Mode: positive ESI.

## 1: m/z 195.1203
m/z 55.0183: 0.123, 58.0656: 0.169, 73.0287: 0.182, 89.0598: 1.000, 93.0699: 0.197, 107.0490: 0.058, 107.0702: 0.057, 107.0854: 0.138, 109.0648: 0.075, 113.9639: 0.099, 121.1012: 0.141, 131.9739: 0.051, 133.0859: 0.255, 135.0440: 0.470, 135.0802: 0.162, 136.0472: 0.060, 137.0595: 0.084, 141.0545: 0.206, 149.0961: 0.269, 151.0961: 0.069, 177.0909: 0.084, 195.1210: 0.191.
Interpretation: Best ion formula, uncertain: C11H16NO2+. The selected precursor is its M+1 isotope peak. (p = 0.53). Elutes at 1.5 min.

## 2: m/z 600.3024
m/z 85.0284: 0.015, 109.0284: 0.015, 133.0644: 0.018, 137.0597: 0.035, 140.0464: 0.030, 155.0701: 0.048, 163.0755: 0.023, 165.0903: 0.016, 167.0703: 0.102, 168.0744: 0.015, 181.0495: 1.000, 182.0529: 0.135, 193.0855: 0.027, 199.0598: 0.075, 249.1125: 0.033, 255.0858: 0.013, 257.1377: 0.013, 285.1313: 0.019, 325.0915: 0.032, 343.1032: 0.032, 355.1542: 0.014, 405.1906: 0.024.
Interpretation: Fragment formulas: 199.0598 C9H11O5+, 181.0495 C9H9O4+, 167.0703 C9H11O3+. Best ion formula, uncertain: C29H46NO12+. (p = 0.51). Elutes at 2.2 min.

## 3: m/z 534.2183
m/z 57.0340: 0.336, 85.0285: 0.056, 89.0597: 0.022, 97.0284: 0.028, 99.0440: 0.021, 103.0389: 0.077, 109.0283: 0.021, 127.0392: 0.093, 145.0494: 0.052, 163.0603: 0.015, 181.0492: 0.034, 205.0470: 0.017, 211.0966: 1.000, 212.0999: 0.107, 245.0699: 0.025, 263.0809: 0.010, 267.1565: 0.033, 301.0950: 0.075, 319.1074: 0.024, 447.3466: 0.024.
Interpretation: Fragment formulas: 211.0966 C11H15O4+, 145.0494 C6H9O4+, 127.0392 C6H7O3+, 103.0389 C4H7O3+, 85.0285 C4H5O2+, 57.0340 C3H5O+. C23H36NO13+; most likely C23H32O13 as [M+NH4]+. No structure assigned. (p = 0.89). Elutes at 2.3 min.

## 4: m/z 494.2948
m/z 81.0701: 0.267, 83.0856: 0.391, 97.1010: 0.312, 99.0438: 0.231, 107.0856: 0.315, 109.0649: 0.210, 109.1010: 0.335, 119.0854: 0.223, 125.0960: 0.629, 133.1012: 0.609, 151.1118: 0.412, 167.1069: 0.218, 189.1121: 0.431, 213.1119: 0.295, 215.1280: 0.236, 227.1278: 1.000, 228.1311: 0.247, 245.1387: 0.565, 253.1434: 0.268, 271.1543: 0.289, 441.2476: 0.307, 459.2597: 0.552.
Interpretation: Precursor loses H2O + NH3 to 459.2597. Peaks explained: 227.1278 C12H19O4+, 125.0960 C8H13O+. Best ion formula, uncertain: C23H44NO10+. Elutes at 3.0 min.

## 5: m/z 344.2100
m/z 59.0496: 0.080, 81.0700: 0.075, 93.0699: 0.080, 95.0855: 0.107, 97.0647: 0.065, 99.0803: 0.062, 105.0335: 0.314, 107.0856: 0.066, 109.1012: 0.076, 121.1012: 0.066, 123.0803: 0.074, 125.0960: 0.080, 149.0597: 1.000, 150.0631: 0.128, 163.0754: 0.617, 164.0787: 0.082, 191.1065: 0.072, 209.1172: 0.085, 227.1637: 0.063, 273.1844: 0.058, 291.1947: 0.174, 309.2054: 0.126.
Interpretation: Low-mass fragments fit 121.1012 C9H13+, 109.1012 C8H13+, 107.0856 C8H11+, 95.0855 C7H11+, 93.0699 C7H9+, 81.0700 C6H9+, 59.0496 C3H7O+. Elutes at 3.0 min.

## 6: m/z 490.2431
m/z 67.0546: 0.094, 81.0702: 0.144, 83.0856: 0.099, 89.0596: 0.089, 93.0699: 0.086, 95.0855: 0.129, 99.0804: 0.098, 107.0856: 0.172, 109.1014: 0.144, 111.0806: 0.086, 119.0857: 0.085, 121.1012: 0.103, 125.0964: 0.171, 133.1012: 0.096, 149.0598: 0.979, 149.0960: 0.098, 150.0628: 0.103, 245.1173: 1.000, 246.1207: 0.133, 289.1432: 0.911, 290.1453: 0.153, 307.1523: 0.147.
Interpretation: Low-mass fragments fit 133.1012 C10H13+, 121.1012 C9H13+, 109.1014 C8H13+, 107.0856 C8H11+, 95.0855 C7H11+, 83.0856 C6H11+, 81.0702 C6H9+, 67.0546 C5H7+. Elutes at 3.5 min.

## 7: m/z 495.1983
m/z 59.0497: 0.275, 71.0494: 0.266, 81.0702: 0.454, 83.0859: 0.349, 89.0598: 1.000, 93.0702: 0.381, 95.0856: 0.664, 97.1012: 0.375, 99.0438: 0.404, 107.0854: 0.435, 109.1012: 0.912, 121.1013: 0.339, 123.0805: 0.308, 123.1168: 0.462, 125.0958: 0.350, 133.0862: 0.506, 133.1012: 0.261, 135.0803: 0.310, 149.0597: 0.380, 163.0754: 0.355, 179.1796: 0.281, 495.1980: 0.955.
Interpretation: Low-mass fragments fit 123.1168 C9H15+, 109.1012 C8H13+, 107.0854 C8H11+, 97.1012 C7H13+, 95.0856 C7H11+, 93.0702 C7H9+, 89.0598 C4H9O2+, 81.0702 C6H9+. Tentative formulas, best first: C28H31O8+ 0.13. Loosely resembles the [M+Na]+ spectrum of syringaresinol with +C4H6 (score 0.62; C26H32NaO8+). Elutes at 3.5 min.

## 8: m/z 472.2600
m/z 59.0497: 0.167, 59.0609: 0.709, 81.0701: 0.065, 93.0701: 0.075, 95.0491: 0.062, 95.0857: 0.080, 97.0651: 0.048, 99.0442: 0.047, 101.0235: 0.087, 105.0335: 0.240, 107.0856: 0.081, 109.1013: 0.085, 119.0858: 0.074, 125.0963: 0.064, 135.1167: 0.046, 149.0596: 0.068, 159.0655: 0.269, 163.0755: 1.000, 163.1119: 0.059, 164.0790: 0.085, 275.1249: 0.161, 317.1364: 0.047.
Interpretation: Low-mass fragments fit 119.0858 C9H11+, 109.1013 C8H13+, 107.0856 C8H11+, 101.0235 C4H5O3+, 95.0857 C7H11+, 93.0701 C7H9+, 59.0609 C2H7N2+, 59.0497 C3H7O+. Elutes at 3.7 min.

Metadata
Source: Homo sapiens
Acquired on: Q Exactive
Sample: time: day 5; material: oral cavity swab; extract: ethanol-water (9:1); method: C18 reverse phase, positive ESI, Q Exactive
MassIVE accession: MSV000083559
